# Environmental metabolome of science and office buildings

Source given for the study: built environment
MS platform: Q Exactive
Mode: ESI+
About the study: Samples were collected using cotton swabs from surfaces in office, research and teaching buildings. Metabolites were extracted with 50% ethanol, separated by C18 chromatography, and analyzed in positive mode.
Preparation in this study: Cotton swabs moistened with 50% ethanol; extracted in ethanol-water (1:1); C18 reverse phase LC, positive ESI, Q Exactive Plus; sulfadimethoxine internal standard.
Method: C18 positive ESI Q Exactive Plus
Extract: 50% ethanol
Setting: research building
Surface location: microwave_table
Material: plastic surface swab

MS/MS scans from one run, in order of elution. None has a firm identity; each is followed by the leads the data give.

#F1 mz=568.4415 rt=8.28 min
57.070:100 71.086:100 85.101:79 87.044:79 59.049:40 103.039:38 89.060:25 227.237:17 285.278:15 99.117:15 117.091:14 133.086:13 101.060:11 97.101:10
Likely formula C29H58O9 ([M+NH4]+, ion C29H62NO9+).
Annotated peaks: 285.278 = C18H37O2+ | 227.237 = C15H31O+ | 133.086 = C6H13O3+ | 117.091 = C6H13O2+ | 103.039 = C4H7O3+ | 101.060 = C5H9O2+ | 99.117 = C7H15+ | 97.101 = C7H13+ | 89.060 = C4H9O2+ | 87.044 = C4H7O2+ | 85.101 = C6H13+ | 71.086 = C5H11+ | 59.049 = C3H7O+ | 57.070 = C4H9+

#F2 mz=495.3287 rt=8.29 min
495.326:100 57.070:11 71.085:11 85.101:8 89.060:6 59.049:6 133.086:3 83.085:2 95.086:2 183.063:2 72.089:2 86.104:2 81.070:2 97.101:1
Tentatively CCCCCCCCCCCC(=O)OC(CO)COC(=O)CCCCCCCC(=O)OCC or a related isomer (C26H48O7, [M+Na]+). Class: Glycerolipids. This ion alone may not settle the call.
Annotated peaks: 495.326 = C26H48NaO7+ precursor | 183.063 = C7H12NaO4+ | 97.101 = C7H13+ | 95.086 = C7H11+ | 85.101 = C6H13+ | 83.085 = C6H11+ | 81.070 = C6H9+ | 71.085 = C5H11+ | 59.049 = C3H7O+ | 57.070 = C4H9+

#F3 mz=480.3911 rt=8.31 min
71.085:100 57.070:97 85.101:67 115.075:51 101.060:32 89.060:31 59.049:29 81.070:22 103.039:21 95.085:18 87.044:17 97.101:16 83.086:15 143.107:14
Likely formula C25H50O7 ([M+NH4]+, ion C25H54NO7+). A better scan would help confirm this.
Possible structures for C25H50O7 [M+NH4]+ (probability): CCCCCCCCCCCCCOCCOCCOCCOCCOCCC(=O)OC 14% | none of these 86%
Annotated peaks: 143.107 = C8H15O2+ | 115.075 = C6H11O2+ | 103.039 = C4H7O3+ | 101.060 = C5H9O2+ | 97.101 = C7H13+ | 95.085 = C7H11+ | 87.044 = C4H7O2+ | 85.101 = C6H13+ | 83.086 = C6H11+ | 81.070 = C6H9+ | 71.085 = C5H11+ | 59.049 = C3H7O+ | 57.070 = C4H9+

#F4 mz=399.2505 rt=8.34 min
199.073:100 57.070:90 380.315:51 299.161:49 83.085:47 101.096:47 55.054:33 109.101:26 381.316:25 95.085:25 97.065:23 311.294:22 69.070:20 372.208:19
[M+H]+ of C18H39O7P, probably Tri(butoxyethyl)phosphate, CCCCOCCOP(=O)(OCCOCCCC)OCCOCCCC.
Possible structures for C18H39O7P [M+H]+ (probability): Tri(butoxyethyl)phosphate, CCCCOCCOP(=O)(OCCOCCCC)OCCOCCCC 79% | none of these 21%
Annotated peaks: 299.161 = C12H28O6P+ from *OP(=O)(OCCOCCCC)OCCOCCCC | 199.073 = C6H16O5P+ | 109.101 = C8H13+ | 101.096 = C6H13O+ from *CCOCCCC | 97.065 = C6H9O+ | 95.085 = C7H11+ | 83.085 = C6H11+ | 69.070 = C5H9+ | 57.070 = C4H9+ from *CCCC | 55.054 = C4H7+

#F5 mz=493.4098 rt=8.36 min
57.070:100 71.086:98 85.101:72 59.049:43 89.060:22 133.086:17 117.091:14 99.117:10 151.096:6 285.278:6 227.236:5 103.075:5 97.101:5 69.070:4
Ion formula probably C27H57O7+.
Possible structures for C27H56O7 [M+H]+ (probability): CCCCCCCCCCCCOCC(C)OCC(C)OCC(C)OCCOCCOCCO 30% | CCCCCCCCCCCCCOCC(C)OCC(C)OCCOCCOCCOCCO 5% | none of these 65%
Annotated peaks: 285.278 = C18H37O2+ | 227.236 = C15H31O+ | 151.096 = C6H15O4+ | 117.091 = C6H13O2+ | 103.075 = C5H11O2+ | 99.117 = C7H15+ | 97.101 = C7H13+ | 85.101 = C6H13+ | 71.086 = C5H11+ | 69.070 = C5H9+ | 59.049 = C3H7O+ | 57.070 = C4H9+

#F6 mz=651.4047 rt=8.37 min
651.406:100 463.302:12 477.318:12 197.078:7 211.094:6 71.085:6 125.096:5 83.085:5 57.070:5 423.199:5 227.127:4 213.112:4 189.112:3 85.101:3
Ion formula probably C34H60NaO10+. This ion alone may not settle the call.
Annotated peaks: 651.406 = C34H60NaO10+ precursor | 477.318 = C26H46NaO6+ | 463.302 = C25H44NaO6+ | 423.199 = C20H32NaO8+ | 227.127 = C12H19O4+ | 213.112 = C11H17O4+ | 211.094 = C9H16NaO4+ | 197.078 = C8H14NaO4+ | 189.112 = C9H17O4+ | 125.096 = C8H13O+ | 85.101 = C6H13+ | 83.085 = C6H11+ | 71.085 = C5H11+ | 57.070 = C4H9+

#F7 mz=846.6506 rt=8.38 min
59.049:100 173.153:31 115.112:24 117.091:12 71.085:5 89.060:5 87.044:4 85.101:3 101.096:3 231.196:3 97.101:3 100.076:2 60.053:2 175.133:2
Likely formula C43H88O14 ([M+NH4]+, ion C43H92NO14+). Class: Organooxygen compounds. A better scan would help confirm this.
Possible structures for C43H88O14 [M+NH4]+ (probability): CCCCCCCCCCCCOCC(C)OCC(C)OCC(C)OCC(C)OCC(C)OCCOCCOCCOCCOCCOCCOCCOCCO (in silico) 10% | none of these 90%
Annotated peaks: 173.153 = C10H21O2+ | 117.091 = C6H13O2+ | 115.112 = C7H15O+ | 89.060 = C4H9O2+ | 87.044 = C4H7O2+ | 71.085 = C5H11+ | 59.049 = C3H7O+

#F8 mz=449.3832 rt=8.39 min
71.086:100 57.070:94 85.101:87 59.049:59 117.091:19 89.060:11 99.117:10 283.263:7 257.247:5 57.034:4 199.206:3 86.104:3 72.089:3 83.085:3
Likely formula C25H52O6 ([M+H]+, ion C25H53O6+). Class: Organooxygen compounds.
Possible structures for C25H52O6 [M+H]+ (probability): CCCCCCCCCCCCOCC(C)OCC(C)OCC(C)OCCOCCO 13% | CCCCCCCCCCOCC(C)OCC(C)OCC(C)OCC(C)OCC(C)O (in silico) 6% | CCCCCCCCCCOC(C)COC(C)COC(C)COC(C)COC(C)CO 4% | none of these 77%
Annotated peaks: 257.247 = C16H33O2+ | 117.091 = C6H13O2+ | 99.117 = C7H15+ | 85.101 = C6H13+ | 71.086 = C5H11+ | 59.049 = C3H7O+ | 57.070 = C4H9+ | 57.034 = C3H5O+

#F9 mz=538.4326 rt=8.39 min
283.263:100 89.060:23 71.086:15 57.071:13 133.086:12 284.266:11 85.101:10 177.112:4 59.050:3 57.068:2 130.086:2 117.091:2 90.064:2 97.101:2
Tentatively CCCCCCCCCCCCCCCC(=O)OCCOCCOCCOCCOCCOCCO or a related isomer (C28H56O8, [M+NH4]+).
Possible structures for C28H56O8 [M+NH4]+ (probability): CCCCCCCCCCCCCCCC(=O)OCCOCCOCCOCCOCCOCCO 57% | none of these 43%
Annotated peaks: 283.263 = C18H35O2+ | 85.101 = C6H13+ | 71.086 = C5H11+

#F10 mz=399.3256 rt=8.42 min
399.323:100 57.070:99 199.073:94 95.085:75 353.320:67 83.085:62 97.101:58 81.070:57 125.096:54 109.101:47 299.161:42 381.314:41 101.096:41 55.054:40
Losses from the precursor: CH2O2 to 353.320. Fragments with one fitting formula: 125.096 C8H13O+, 109.101 C8H13+, 101.096 C6H13O+, 97.101 C7H13+, 95.085 C7H11+, 83.085 C6H11+, 81.070 C6H9+, 57.070 C4H9+, 55.054 C4H7+.

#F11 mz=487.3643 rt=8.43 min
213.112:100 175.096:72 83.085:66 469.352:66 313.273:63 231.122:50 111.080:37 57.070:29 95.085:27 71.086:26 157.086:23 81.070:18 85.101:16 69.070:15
Ion formula probably C27H51O7+.
Annotated peaks: 469.352 = C27H49O6+ | 313.273 = C19H37O3+ | 231.122 = C11H19O5+ | 213.112 = C11H17O4+ | 175.096 = C8H15O4+ | 157.086 = C8H13O3+ | 111.080 = C7H11O+ | 95.085 = C7H11+ | 85.101 = C6H13+ | 83.085 = C6H11+ | 81.070 = C6H9+ | 71.086 = C5H11+ | 69.070 = C5H9+ | 57.070 = C4H9+

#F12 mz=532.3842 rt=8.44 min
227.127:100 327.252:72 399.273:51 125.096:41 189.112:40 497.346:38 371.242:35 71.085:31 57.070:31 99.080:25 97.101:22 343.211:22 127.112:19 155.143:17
Ion formula probably C28H54NO8+.
Annotated peaks: 497.346 = C28H49O7+ | 399.273 = C22H39O6+ | 371.242 = C20H35O6+ | 343.211 = C18H31O6+ | 327.252 = C19H35O4+ | 227.127 = C12H19O4+ | 189.112 = C9H17O4+ | 155.143 = C10H19O+ | 127.112 = C8H15O+ | 125.096 = C8H13O+ | 99.080 = C6H11O+ | 97.101 = C7H13+ | 71.085 = C5H11+ | 57.070 = C4H9+

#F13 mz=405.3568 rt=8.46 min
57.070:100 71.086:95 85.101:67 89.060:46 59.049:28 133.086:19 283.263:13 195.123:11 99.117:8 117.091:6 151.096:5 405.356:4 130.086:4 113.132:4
Likely formula C23H48O5 ([M+H]+, ion C23H49O5+).
Annotated peaks: 405.356 = C23H49O5+ precursor | 195.123 = C8H19O5+ | 151.096 = C6H15O4+ | 117.091 = C6H13O2+ | 99.117 = C7H15+ | 85.101 = C6H13+ | 71.086 = C5H11+ | 59.049 = C3H7O+ | 57.070 = C4H9+

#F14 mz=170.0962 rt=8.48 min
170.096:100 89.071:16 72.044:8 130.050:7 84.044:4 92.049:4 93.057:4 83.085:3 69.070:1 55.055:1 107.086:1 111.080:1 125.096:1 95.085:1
Composition C12H12N+; not identified further.

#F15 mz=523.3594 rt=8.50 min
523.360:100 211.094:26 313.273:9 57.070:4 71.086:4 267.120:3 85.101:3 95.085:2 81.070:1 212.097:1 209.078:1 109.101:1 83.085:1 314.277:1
Ion formula probably C28H52NaO7+.
Annotated peaks: 523.360 = C28H52NaO7+ precursor | 313.273 = C19H37O3+ | 267.120 = C12H20NaO5+ | 211.094 = C9H16NaO4+ | 209.078 = C9H14NaO4+ | 109.101 = C8H13+ | 95.085 = C7H11+ | 85.101 = C6H13+ | 83.085 = C6H11+ | 81.070 = C6H9+ | 71.086 = C5H11+ | 57.070 = C4H9+

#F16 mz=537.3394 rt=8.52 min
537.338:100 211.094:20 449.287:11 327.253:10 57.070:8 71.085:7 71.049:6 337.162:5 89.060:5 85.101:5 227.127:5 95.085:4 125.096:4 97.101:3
Ion formula probably C28H50NaO8+.
Annotated peaks: 537.338 = C28H50NaO8+ precursor | 449.287 = C24H42NaO6+ | 337.162 = C16H26NaO6+ | 327.253 = C19H35O4+ | 227.127 = C12H19O4+ | 211.094 = C9H16NaO4+ | 125.096 = C8H13O+ | 97.101 = C7H13+ | 95.085 = C7H11+ | 85.101 = C6H13+ | 71.085 = C5H11+ | 71.049 = C4H7O+ | 57.070 = C4H9+

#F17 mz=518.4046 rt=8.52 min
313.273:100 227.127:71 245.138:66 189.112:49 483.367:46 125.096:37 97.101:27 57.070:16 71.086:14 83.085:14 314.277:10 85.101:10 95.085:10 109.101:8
Ion formula probably C28H56NO7+.
Annotated peaks: 483.367 = C28H51O6+ | 313.273 = C19H37O3+ | 245.138 = C12H21O5+ | 227.127 = C12H19O4+ | 189.112 = C9H17O4+ | 125.096 = C8H13O+ | 109.101 = C8H13+ | 97.101 = C7H13+ | 95.085 = C7H11+ | 85.101 = C6H13+ | 83.085 = C6H11+ | 71.086 = C5H11+ | 57.070 = C4H9+

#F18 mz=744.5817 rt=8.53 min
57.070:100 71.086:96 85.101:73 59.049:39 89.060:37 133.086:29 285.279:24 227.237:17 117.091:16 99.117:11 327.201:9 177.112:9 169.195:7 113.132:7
Likely formula C38H78O12 ([M+NH4]+, ion C38H82NO12+). Class: Organooxygen compounds.
Possible structures for C38H78O12 [M+NH4]+ (probability): CCCCCCCCCCCCOCC(C)OCC(C)OCC(C)OCC(C)OCCOCCOCCOCCOCCOCCOCCO (in silico) 15% | none of these 85%
Annotated peaks: 327.201 = C14H31O8+ | 285.279 = C18H37O2+ | 227.237 = C15H31O+ | 177.112 = C8H17O4+ | 169.195 = C12H25+ | 133.086 = C6H13O3+ | 117.091 = C6H13O2+ | 113.132 = C8H17+ | 99.117 = C7H15+ | 89.060 = C4H9O2+ | 85.101 = C6H13+ | 71.086 = C5H11+ | 59.049 = C3H7O+ | 57.070 = C4H9+

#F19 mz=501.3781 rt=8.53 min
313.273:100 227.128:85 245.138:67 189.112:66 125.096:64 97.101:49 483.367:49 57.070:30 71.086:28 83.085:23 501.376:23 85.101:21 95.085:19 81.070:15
Ion formula probably C28H53O7+.
Annotated peaks: 501.376 = C28H53O7+ precursor | 483.367 = C28H51O6+ | 313.273 = C19H37O3+ | 245.138 = C12H21O5+ | 227.128 = C12H19O4+ | 189.112 = C9H17O4+ | 125.096 = C8H13O+ | 97.101 = C7H13+ | 95.085 = C7H11+ | 85.101 = C6H13+ | 83.085 = C6H11+ | 81.070 = C6H9+ | 71.086 = C5H11+ | 57.070 = C4H9+

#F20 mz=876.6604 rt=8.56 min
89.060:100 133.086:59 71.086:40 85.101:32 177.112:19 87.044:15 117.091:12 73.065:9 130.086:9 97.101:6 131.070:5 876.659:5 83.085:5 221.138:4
Tentatively CCCCCCCCCCCCCCCCOCCOCCOCCOCCOCCOCCOCCOCCOCCOCCOCCOCCOCCOCCO or a related isomer (C44H90O15, [M+NH4]+). Class: Organooxygen compounds.
Possible structures for C44H90O15 [M+NH4]+ (probability): CCCCCCCCCCCCCCCCOCCOCCOCCOCCOCCOCCOCCOCCOCCOCCOCCOCCOCCOCCO 43% | none of these 57%
Annotated peaks: 876.659 = C44H94NO15+ precursor | 221.138 = C10H21O5+ | 177.112 = C8H17O4+ | 133.086 = C6H13O3+ | 131.070 = C6H11O3+ | 117.091 = C6H13O2+ | 97.101 = C7H13+ | 89.060 = C4H9O2+ | 87.044 = C4H7O2+ | 85.101 = C6H13+ | 83.085 = C6H11+ | 73.065 = C4H9O+ | 71.086 = C5H11+

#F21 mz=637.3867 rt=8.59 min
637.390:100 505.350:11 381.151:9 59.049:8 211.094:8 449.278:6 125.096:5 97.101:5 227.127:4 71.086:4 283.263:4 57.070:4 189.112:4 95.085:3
Fragments with one fitting formula: 125.096 C8H13O+, 97.101 C7H13+, 95.085 C7H11+, 71.086 C5H11+, 59.049 C3H7O+, 57.070 C4H9+.

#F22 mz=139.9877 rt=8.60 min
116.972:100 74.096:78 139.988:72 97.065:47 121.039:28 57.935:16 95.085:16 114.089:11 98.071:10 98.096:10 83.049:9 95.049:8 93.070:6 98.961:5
Likely inorganic or metal-containing ion. A better scan would help confirm this.

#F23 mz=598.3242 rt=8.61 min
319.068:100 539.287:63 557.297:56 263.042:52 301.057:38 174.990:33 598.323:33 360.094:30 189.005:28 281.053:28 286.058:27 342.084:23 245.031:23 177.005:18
Ion formula probably C27H52NO11S+. This spectrum alone may not be enough to confirm it.
Annotated peaks: 598.323 = C27H52NO11S+ precursor | 557.297 = C25H49O11S+ | 539.287 = C25H47O10S+ | 360.094 = C11H22NO10S+ | 342.084 = C11H20NO9S+ | 286.058 = C8H16NO8S+ | 281.053 = C12H11NO7+• | 174.990 = C2H7O7S+

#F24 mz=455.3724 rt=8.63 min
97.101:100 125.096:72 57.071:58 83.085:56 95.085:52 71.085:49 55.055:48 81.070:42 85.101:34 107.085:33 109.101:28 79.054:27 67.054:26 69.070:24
Ion formula probably C27H51O5+. Class: Glycerolipids.
Annotated peaks: 125.096 = C8H13O+ | 109.101 = C8H13+ | 107.085 = C8H11+ | 97.101 = C7H13+ | 95.085 = C7H11+ | 85.101 = C6H13+ | 83.085 = C6H11+ | 81.070 = C6H9+ | 79.054 = C6H7+ | 71.085 = C5H11+ | 69.070 = C5H9+ | 67.054 = C5H7+ | 57.071 = C4H9+ | 55.055 = C4H7+

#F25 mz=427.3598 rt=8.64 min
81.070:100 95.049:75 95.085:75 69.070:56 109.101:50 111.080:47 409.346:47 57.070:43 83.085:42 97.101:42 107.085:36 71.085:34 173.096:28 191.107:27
Ranked ion formulas (unconfirmed): C26H51O2S+, score 0.68. Assuming C26H51O2S+: main product ions: 111.080 C7H11O+, 109.101 C8H13+, 107.085 C8H11+, 97.101 C7H13+, 95.085 C7H11+, 95.049 C6H7O+, 83.085 C6H11+, 81.070 C6H9+, 71.085 C5H11+, 69.070 C5H9+, 57.070 C4H9+.

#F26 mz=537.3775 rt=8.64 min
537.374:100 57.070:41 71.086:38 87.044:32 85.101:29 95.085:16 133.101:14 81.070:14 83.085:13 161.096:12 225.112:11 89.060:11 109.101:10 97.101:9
Ion formula probably C29H54NaO7+.
Annotated peaks: 537.374 = C29H54NaO7+ precursor | 225.112 = C12H17O4+ | 161.096 = C11H13O+ | 133.101 = C10H13+ | 109.101 = C8H13+ | 97.101 = C7H13+ | 95.085 = C7H11+ | 87.044 = C4H7O2+ | 85.101 = C6H13+ | 83.085 = C6H11+ | 81.070 = C6H9+ | 71.086 = C5H11+ | 57.070 = C4H9+

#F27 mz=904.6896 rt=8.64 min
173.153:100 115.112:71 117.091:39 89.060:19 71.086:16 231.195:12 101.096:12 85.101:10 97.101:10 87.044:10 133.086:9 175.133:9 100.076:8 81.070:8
Ion formula probably C46H98NO15+.
Possible structures for C46H94O15 [M+NH4]+ (probability): CCCCOCC(C)OCC(C)OCC(C)OCC(C)OCC(C)OCC(C)OCC(C)OCC(C)OCC(C)OCC(C)OCC(C)OCC(C)OCC(C)OCC(C)O 43% | CCCCOC(C)COC(C)COC(C)COC(C)COC(C)COC(C)COC(C)COC(C)COC(C)COC(C)COC(C)COC(C)COC(C)COC(C)CO 9% | none of these 48%
Annotated peaks: 231.195 = C13H27O3+ | 175.133 = C9H19O3+ | 173.153 = C10H21O2+ | 133.086 = C6H13O3+ | 117.091 = C6H13O2+ | 115.112 = C7H15O+ | 101.096 = C6H13O+ | 97.101 = C7H13+ | 89.060 = C4H9O2+ | 87.044 = C4H7O2+ | 85.101 = C6H13+ | 81.070 = C6H9+ | 71.086 = C5H11+

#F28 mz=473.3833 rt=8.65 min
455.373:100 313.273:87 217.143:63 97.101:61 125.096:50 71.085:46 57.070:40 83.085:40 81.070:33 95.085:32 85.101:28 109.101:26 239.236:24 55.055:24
Ion formula probably C27H53O6+.
Annotated peaks: 455.373 = C27H51O5+ | 313.273 = C19H37O3+ | 239.236 = C16H31O+ | 217.143 = C11H21O4+ | 125.096 = C8H13O+ | 109.101 = C8H13+ | 97.101 = C7H13+ | 95.085 = C7H11+ | 85.101 = C6H13+ | 83.085 = C6H11+ | 81.070 = C6H9+ | 71.085 = C5H11+ | 57.070 = C4H9+ | 55.055 = C4H7+

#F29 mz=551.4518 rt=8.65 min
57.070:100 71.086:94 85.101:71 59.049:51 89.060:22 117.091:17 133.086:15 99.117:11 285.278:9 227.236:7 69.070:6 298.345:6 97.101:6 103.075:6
Ion formula probably C30H63O8+. Class: Organooxygen compounds. A better scan would help confirm this.
Possible structures for C30H62O8 [M+H]+ (probability): CCCCCCCCCCCCCOCC(C)OCC(C)OCC(C)OCCOCCOCCOCCO 15% | CCCCCCCCCCCCOCC(C)OCC(C)OCC(C)OCC(C)OCCOCCOCCO 9% | CCCCCCCCCCCCCCOCC(C)OCC(C)OCCOCCOCCOCCOCCO 6% | CCCCCCCCCCCCCCCOCC(C)OCCOCCOCCOCCOCCOCCO 3% | CCCCCCCCCCCCCCCCOCCOCCOCCOCCOCCOCCOCCO 3% | none of these 64%
Annotated peaks: 285.278 = C18H37O2+ | 227.236 = C15H31O+ | 117.091 = C6H13O2+ | 103.075 = C5H11O2+ | 99.117 = C7H15+ | 97.101 = C7H13+ | 85.101 = C6H13+ | 71.086 = C5H11+ | 69.070 = C5H9+ | 59.049 = C3H7O+ | 57.070 = C4H9+
